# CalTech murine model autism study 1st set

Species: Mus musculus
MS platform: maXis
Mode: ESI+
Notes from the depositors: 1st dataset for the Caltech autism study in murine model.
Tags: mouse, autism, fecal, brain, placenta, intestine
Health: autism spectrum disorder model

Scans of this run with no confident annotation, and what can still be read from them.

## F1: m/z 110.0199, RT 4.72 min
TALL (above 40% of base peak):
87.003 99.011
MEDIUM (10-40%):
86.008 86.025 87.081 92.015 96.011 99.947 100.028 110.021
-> Reads as magnesium adduct ion (MgC2H7O2Na+). This scan alone may not settle the call.

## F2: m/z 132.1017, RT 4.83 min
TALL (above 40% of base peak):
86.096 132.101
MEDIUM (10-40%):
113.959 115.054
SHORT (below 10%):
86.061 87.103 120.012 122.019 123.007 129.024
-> Likely formula C6H13NO2 ([M+H]+, ion C6H14NO2+). This scan alone may not settle the call.
Ranked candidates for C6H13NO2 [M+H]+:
Isoleucine, CCC(C)C(N)C(=O)O (0.23)
Leucine, CC(C)CC(N)C(=O)O (0.04)
something else (0.73)
Assigned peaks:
86.096 C5H12N+ (CH2O2 lost)
132.101 C6H14NO2+ (precursor)

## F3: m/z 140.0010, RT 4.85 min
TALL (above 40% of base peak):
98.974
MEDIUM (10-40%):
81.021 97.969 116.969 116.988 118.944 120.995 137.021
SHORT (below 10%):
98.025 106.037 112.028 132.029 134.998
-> Reads as inorganic or metal-containing ion.

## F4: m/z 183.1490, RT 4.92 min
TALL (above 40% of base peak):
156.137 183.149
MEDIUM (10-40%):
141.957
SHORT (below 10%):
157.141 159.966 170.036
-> Likely formula C10H18N2O ([M+H]+, ion C10H19N2O+). This scan alone may not settle the call.
Assigned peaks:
156.137 C9H18NO+ (HCN lost)
183.149 C10H19N2O+ (precursor)

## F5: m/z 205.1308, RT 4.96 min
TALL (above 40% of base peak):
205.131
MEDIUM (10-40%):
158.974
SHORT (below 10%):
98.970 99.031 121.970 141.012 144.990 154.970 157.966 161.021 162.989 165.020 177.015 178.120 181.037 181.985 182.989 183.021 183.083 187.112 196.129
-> Composition C10H18N2NaO+; not identified further. This scan alone may not settle the call.

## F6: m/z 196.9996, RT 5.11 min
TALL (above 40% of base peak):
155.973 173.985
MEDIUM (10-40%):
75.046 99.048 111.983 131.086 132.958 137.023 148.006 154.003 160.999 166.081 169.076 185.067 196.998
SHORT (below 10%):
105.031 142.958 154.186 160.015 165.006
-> Reads as inorganic or metal-containing ion. This scan alone may not settle the call.

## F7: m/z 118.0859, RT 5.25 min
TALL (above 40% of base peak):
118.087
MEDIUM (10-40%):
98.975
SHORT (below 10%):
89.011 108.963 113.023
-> Composition C5H12NO2+; not identified further.

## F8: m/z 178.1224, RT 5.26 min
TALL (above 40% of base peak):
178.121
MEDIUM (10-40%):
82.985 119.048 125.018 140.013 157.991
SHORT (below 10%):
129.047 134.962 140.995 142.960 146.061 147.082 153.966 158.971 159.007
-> Best ion formula, uncertain: C11H16NO+.
